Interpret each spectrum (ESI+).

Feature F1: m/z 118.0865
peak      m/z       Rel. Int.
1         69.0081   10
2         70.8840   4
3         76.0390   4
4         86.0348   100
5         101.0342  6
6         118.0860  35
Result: Ion formula probably C5H12NO2+. Eluted at 51 s.

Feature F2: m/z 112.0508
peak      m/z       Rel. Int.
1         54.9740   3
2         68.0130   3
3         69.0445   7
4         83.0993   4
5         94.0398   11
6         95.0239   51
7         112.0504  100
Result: [M+H]+ of C4H5N3O; best candidate, uncertain: Cytosine, N=c1ccnc(O)[nH]1. (p = 0.67). Eluted at 263 s.
Ranked candidates for C4H5N3O [M+H]+: Cytosine, N=c1ccnc(O)[nH]1 0.67 | not listed 0.33
Peaks: 112.0504 C4H6N3O+ precursor | 95.0239 C4H3N2O+ | 94.0398 C4H4N3+ | 69.0445 C3H5N2+ | 68.0130 C3H2NO+

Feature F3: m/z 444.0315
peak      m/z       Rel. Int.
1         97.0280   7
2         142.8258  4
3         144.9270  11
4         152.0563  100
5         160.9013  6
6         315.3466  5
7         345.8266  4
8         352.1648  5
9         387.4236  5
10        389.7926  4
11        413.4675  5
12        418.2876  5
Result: [M+H]+ of C10H15N5O11P2; a weak lead is Guanosine diphosphate, Nc1nc(=O)c2ncn(C3OC(COP(=O)(O)OP(=O)(O)O)C(O)C3O)c2[nH]1 or something close to it. Class: Purine nucleotides. (p = 0.63). Eluted at 453 s.
Ranked candidates for C10H15N5O11P2 [M+H]+: Guanosine diphosphate, Nc1nc(=O)c2ncn(C3OC(COP(=O)(O)OP(=O)(O)O)C(O)C3O)c2[nH]1 0.43 | not listed 0.57
Peaks: 97.0280 C5H5O2+

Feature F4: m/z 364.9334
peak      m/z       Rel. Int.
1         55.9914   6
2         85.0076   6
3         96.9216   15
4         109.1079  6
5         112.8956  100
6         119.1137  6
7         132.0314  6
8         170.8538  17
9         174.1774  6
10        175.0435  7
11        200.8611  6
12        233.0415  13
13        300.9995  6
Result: Reads as inorganic or metal-containing ion. (p = 0.80). Eluted at 93 s.

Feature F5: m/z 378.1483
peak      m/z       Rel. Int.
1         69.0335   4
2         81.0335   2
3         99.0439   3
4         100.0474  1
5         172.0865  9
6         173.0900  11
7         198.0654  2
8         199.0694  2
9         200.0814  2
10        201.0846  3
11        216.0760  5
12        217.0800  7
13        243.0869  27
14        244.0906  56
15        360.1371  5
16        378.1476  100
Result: Ion formula probably C17H21N4O6+. The selected precursor is its M+1 isotope peak. Eluted at 69 s.

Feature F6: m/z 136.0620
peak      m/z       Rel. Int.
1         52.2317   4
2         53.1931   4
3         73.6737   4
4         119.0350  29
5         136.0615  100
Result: The ion is C5H6N5+. A better scan would help confirm this. (p = 0.98). Eluted at 650 s.
Peaks: 136.0615 C5H6N5+ precursor | 119.0350 C5H3N4+

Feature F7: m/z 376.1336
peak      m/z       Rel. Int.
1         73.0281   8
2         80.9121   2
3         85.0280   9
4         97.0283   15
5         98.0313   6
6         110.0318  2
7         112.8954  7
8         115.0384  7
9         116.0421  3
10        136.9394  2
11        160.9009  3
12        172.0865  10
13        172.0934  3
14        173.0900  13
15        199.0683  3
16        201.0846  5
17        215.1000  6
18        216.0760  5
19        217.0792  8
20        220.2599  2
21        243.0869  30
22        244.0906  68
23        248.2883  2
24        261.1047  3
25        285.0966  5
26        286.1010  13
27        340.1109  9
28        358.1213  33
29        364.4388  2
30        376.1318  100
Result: The ion is C17H19N4O6+. The selected precursor is its M+1 isotope peak. Eluted at 50 s.

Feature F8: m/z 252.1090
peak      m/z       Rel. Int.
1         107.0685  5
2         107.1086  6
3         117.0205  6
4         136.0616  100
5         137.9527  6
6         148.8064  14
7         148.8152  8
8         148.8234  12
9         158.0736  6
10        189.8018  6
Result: Ion formula probably C10H14N5O3+. (p = 0.66). Eluted at 414 s.
Ranked candidates for C10H13N5O3 [M+H]+: cordycepin, Nc1ncnc2c1ncn2C1OC(CO)CC1O 0.34 | not listed 0.66
Peaks: 136.0616 C5H6N5+

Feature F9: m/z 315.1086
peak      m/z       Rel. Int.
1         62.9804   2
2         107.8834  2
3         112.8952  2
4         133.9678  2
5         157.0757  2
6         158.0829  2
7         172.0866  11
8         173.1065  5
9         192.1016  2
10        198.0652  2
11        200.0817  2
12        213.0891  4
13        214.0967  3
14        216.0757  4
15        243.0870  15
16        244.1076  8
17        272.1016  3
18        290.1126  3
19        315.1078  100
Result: [M+H]+ of C15H14N4O4; best candidate, uncertain: Cc1cc2nc3c(=O)[nH]c(=O)nc-3n(CCC(=O)O)c2cc1C. Class: Pteridines and derivatives. (p = 0.56). Eluted at 65 s.
Ranked candidates for C15H14N4O4 [M+H]+: Cc1cc2nc3c(=O)[nH]c(=O)nc-3n(CCC(=O)O)c2cc1C 0.56 | Cc1cc2nc3c(=O)[nH]c(=O)nc-3n(CC(O)C=O)c2cc1C 0.19 | not listed 0.25
Peaks: 315.1078 C15H15N4O4+ precursor | 244.1076 C13H14N3O2+ | 243.0870 C12H11N4O2+ | 214.0967 C12H12N3O+ | 213.0891 C12H11N3O+• | 200.0817 C11H10N3O+ | 173.1065 C11H13N2+ | 172.0866 C10H10N3+ | 158.0829 C10H10N2+• | 157.0757 C10H9N2+

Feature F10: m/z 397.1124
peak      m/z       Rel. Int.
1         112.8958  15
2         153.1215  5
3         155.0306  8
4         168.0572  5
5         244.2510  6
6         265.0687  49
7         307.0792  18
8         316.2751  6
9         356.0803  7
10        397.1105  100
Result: C17H18N4NaO6+; most likely C17H18N4O6 as [M+Na]+. No structure assigned. Class: Pteridines and derivatives. (p = 0.90). Eluted at 52 s.
Ranked candidates for C17H18N4O6 [M+Na]+: Cc1cc2nc3c(=O)[nH]c(=O)nc-3n(CC(O)C(O)C(=O)CO)c2cc1C 0.23 | not listed 0.77
Peaks: 397.1105 C17H18N4NaO6+ precursor | 307.0792 C13H13N3O6+• | 265.0687 C11H14NaO6+ | 168.0572 C12H8O+•

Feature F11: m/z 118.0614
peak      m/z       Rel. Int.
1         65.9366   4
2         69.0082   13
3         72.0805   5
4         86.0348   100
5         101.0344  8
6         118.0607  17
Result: C3H8N3O2+; most likely C3H7N3O2 as [M+H]+. No structure assigned. (p = 0.89). Eluted at 52 s.
Peaks: 118.0607 C3H8N3O2+ precursor | 101.0344 C3H5N2O2+ | 69.0082 C2HN2O+

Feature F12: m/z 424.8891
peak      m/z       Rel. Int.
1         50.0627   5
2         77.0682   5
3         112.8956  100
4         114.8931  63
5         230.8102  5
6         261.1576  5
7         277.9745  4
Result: Reads as inorganic or metal-containing ion. (p = 0.65). Eluted at 96 s.

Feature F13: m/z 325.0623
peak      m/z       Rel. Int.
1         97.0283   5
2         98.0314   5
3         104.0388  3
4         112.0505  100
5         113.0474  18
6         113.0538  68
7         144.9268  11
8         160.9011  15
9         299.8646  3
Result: Low-mass fragments fit 112.0505 C4H6N3O+, 97.0283 C5H5O2+. Eluted at 422 s.

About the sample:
MS platform: Thermo Fusion
Material: metabolite standards
Method: positive ion mode
Run type: standard
Dataset: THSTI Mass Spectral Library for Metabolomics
